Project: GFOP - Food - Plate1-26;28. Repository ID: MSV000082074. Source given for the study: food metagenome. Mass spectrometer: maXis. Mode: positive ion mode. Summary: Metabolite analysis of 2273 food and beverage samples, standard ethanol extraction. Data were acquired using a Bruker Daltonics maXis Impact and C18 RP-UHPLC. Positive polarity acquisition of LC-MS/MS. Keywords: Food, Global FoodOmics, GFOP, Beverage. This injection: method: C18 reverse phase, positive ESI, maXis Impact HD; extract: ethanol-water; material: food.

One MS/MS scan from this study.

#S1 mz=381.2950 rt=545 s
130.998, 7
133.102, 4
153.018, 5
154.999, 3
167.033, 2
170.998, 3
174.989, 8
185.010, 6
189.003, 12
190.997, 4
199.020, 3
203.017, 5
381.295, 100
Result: Ion formula probably C21H42NaO4+. This ion alone may not settle the call.
